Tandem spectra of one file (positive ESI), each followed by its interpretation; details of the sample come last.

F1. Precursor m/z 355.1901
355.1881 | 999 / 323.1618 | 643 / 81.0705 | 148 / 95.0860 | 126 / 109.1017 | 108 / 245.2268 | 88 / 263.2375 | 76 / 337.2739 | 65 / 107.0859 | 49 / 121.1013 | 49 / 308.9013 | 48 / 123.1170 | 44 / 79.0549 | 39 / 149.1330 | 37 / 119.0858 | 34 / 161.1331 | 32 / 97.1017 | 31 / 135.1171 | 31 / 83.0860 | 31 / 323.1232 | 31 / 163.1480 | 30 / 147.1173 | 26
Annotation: By mass alone: 161.1331 C12H17+, 149.1330 C11H17+, 123.1170 C9H15+, 121.1013 C9H13+, 119.0858 C9H11+, 109.1017 C8H13+, 107.0859 C8H11+, 95.0860 C7H11+, 81.0705 C6H9+, 79.0549 C6H7+. No formula scored well. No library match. Eluted at 358 s.

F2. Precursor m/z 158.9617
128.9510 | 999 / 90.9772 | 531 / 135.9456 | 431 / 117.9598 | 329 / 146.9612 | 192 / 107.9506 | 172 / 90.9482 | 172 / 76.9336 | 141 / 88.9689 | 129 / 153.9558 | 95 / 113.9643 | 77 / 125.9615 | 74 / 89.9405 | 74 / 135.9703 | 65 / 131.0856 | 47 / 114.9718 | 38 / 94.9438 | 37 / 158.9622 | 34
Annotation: Reads as inorganic or metal-containing ion. Estimated probability 0.80. Eluted at 363 s.

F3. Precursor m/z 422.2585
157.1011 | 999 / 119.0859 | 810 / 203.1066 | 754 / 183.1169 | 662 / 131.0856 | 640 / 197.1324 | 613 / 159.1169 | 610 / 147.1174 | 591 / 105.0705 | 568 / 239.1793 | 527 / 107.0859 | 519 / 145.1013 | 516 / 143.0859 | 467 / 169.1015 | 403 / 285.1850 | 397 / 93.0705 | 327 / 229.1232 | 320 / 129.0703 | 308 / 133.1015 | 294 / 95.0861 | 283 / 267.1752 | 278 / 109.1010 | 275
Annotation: By mass alone: 169.1015 C13H13+, 159.1169 C12H15+, 157.1011 C12H13+, 147.1174 C11H15+, 145.1013 C11H13+, 143.0859 C11H11+, 133.1015 C10H13+, 131.0856 C10H11+, 129.0703 C10H9+, 119.0859 C9H11+, 109.1010 C8H13+, 107.0859 C8H11+, 105.0705 C8H9+, 95.0861 C7H11+, 93.0705 C7H9+. Candidate ion formulas, none certain: C20H40NO6S+ 0.27. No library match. Eluted at 370 s.

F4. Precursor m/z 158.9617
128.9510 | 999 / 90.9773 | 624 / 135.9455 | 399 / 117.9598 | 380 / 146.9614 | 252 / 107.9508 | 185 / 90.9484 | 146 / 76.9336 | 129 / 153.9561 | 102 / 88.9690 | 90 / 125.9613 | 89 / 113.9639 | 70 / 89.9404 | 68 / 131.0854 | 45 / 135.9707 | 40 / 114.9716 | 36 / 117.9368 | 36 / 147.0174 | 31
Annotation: Reads as inorganic or metal-containing ion. Estimated probability 0.80. Eluted at 371 s.

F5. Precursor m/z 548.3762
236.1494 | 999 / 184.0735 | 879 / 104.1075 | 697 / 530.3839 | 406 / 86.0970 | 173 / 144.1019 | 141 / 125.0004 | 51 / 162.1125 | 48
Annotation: By mass alone: 104.1075 C5H14NO+, 86.0970 C5H12N+. No formula scored well. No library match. Eluted at 374 s.

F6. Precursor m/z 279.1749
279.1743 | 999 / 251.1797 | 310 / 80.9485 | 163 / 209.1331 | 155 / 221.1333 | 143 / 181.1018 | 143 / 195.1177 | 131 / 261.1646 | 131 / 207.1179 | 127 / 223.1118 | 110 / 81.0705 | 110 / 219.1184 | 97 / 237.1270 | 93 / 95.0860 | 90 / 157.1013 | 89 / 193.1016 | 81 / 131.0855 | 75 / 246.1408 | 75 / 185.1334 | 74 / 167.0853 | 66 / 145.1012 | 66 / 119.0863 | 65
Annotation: Best ion formula, uncertain: C20H23O+. Estimated probability 0.82. Eluted at 380 s.
Annotated peaks: 279.1743 C20H23O+ precursor | 261.1646 C20H21+ (H2O lost) | 251.1797 C19H23+ (CO lost) | 246.1408 C19H18+• | 223.1118 C16H15O+ (C4H8 lost) | 221.1333 C17H17+ (C3H6O lost) | 219.1184 C17H15+ (C3H8O lost) | 209.1331 C16H17+ (C4H6O lost) | 207.1179 C16H15+ (C4H8O lost) | 195.1177 C15H15+ (C5H8O lost) | 193.1016 C15H13+ (C5H10O lost) | 185.1334 C14H17+ (C6H6O lost) | 181.1018 C14H13+ (C6H10O lost) | 167.0853 C13H11+ | 157.1013 C12H13+ | 145.1012 C11H13+ | 131.0855 C10H11+ | 119.0863 C9H11+ | 95.0860 C7H11+ | 81.0705 C6H9+

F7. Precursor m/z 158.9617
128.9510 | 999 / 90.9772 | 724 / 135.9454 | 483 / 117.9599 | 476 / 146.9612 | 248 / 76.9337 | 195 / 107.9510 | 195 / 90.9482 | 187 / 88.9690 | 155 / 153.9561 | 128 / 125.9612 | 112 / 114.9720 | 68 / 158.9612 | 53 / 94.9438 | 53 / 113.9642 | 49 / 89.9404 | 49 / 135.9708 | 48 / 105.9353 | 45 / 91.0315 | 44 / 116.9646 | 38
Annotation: Reads as inorganic or metal-containing ion. Estimated probability 0.80. Eluted at 381 s.

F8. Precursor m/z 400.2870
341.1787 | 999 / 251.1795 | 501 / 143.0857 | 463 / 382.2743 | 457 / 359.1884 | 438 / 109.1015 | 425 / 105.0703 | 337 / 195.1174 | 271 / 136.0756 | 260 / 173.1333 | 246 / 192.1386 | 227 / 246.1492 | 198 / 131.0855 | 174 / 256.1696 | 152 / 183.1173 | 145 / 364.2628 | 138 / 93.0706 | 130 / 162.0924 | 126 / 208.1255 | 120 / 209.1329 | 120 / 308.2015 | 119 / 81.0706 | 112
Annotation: By mass alone: 173.1333 C13H17+, 143.0857 C11H11+, 131.0855 C10H11+, 109.1015 C8H13+, 105.0703 C8H9+, 93.0706 C7H9+, 81.0706 C6H9+. No formula scored well. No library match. Eluted at 388 s.

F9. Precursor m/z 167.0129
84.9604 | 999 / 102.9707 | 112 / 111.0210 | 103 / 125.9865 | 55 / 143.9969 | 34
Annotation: Reads as inorganic or metal-containing ion. Estimated probability 0.80. Eluted at 391 s.

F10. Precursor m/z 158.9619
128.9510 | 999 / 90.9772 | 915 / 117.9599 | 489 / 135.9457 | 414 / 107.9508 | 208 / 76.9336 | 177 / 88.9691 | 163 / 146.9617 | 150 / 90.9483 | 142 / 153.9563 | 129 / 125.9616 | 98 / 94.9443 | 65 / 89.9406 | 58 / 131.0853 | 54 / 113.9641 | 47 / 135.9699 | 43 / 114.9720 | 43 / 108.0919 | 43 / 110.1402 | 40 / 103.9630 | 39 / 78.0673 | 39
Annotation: Reads as inorganic or metal-containing ion. Estimated probability 0.80. Eluted at 394 s.

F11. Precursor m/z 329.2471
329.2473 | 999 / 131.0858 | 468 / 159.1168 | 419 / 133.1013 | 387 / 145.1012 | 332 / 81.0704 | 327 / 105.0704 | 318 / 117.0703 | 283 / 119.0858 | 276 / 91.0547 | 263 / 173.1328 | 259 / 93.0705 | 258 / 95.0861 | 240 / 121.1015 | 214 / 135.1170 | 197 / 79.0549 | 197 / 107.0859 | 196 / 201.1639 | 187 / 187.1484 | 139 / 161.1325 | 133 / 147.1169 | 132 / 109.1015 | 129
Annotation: Probably FA 22:5;O, C22H34O3, as [M+H-H2O]+. Estimated probability 0.83. Eluted at 396 s.
Annotated peaks: 329.2473 C22H33O2+ precursor | 201.1639 C15H21+ | 187.1484 C14H19+ | 173.1328 C13H17+ | 161.1325 C12H17+ | 159.1168 C12H15+ | 147.1169 C11H15+ | 145.1012 C11H13+ | 135.1170 C10H15+ | 133.1013 C10H13+ | 131.0858 C10H11+ | 121.1015 C9H13+ | 119.0858 C9H11+ | 117.0703 C9H9+ | 109.1015 C8H13+ | 107.0859 C8H11+ | 105.0704 C8H9+ | 95.0861 C7H11+ | 93.0705 C7H9+ | 91.0547 C7H7+ | 81.0704 C6H9+ | 79.0549 C6H7+

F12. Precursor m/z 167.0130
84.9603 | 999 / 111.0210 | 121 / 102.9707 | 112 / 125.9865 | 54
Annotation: Reads as inorganic or metal-containing ion. Estimated probability 0.80. Eluted at 403 s.

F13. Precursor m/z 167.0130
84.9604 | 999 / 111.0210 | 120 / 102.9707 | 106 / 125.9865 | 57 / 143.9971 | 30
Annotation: Reads as inorganic or metal-containing ion. Estimated probability 0.80. Eluted at 408 s.

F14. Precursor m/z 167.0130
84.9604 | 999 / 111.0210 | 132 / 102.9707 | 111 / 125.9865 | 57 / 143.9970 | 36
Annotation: Reads as inorganic or metal-containing ion. Estimated probability 0.80. Eluted at 413 s.

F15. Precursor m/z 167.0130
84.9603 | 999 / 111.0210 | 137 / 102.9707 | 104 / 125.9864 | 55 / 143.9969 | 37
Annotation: Reads as inorganic or metal-containing ion. Estimated probability 0.80. Eluted at 418 s.

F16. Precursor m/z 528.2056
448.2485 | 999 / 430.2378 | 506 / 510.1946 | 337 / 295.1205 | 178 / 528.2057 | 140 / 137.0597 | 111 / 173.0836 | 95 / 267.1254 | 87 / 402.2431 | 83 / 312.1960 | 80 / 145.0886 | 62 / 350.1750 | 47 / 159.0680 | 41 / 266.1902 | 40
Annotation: Best ion formula, uncertain: C28H34NO7S+. Estimated probability 0.74. Eluted at 421 s.
Annotated peaks: 528.2057 C28H34NO7S+ precursor | 510.1946 C28H32NO6S+ (H2O lost) | 448.2485 C28H34NO4+ (SO3 lost) | 430.2378 C28H32NO3+ (H2O4S lost) | 402.2431 C27H32NO2+ | 350.1750 C22H24NO3+ | 312.1960 C20H26NO2+ | 295.1205 C18H17NO3+• | 137.0597 C8H9O2+

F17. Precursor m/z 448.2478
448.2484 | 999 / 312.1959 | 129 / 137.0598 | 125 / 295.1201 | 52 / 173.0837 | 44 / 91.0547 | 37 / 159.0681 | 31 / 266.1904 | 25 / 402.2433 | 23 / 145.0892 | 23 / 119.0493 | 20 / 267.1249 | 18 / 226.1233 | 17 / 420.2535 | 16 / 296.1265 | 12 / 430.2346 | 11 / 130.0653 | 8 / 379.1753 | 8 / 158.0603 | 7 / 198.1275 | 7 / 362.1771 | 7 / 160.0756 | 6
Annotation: Precursor loses CO to 420.2535, CH2O2 to 402.2433. Candidate ion formulas, none certain: C28H34NO4+ 0.74; C20H38N3O6S+ 0.24. If C28H34NO4+: fragments: 420.2535 C27H34NO3+, 402.2433 C27H32NO2+, 362.1771 C23H24NO3+, 312.1959 C20H26NO2+, 266.1904 C19H24N+, 226.1233 C15H16NO+, 198.1275 C14H16N+, 160.0756 C10H10NO+, 158.0603 C10H8NO+, 137.0598 C8H9O2+, 130.0653 C9H8N+, 119.0493 C8H7O+, 91.0547 C7H7+. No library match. Eluted at 424 s.

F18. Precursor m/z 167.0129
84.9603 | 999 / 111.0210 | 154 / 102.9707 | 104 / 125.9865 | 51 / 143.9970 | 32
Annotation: Reads as inorganic or metal-containing ion. Estimated probability 0.80. Eluted at 425 s.

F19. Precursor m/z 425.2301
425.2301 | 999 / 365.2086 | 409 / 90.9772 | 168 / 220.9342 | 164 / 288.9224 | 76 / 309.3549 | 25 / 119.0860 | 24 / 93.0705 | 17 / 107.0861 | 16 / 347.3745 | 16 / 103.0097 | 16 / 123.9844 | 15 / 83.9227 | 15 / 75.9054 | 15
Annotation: Best ion formula, uncertain: C24H34NaO5+. Another ion of the same compound would help confirm this. Estimated probability 0.60. Eluted at 432 s.
Annotated peaks: 425.2301 C24H34NaO5+ precursor | 365.2086 C22H30NaO3+ (C2H4O2 lost) | 119.0860 C9H11+ | 93.0705 C7H9+

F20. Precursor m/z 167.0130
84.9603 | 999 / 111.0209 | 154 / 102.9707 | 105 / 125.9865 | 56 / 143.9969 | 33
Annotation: Reads as inorganic or metal-containing ion. Estimated probability 0.80. Eluted at 436 s.

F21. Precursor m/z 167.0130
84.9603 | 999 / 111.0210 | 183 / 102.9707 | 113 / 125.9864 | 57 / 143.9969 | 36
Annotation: Reads as inorganic or metal-containing ion. Estimated probability 0.80. Eluted at 446 s.

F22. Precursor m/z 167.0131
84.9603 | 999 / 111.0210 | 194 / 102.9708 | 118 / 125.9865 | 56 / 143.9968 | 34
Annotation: Reads as inorganic or metal-containing ion. Estimated probability 0.80. Eluted at 452 s.

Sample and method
Organism or sample type: Stachytarpheta cayennensis
Mass spectrometer: Q Exactive
Preparation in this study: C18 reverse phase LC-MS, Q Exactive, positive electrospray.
Extract: methanol-water (4:1)
Material: plant
Method: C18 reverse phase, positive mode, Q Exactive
Latitude and longitude as deposited: 21.64 N, 158.07 W
Dataset: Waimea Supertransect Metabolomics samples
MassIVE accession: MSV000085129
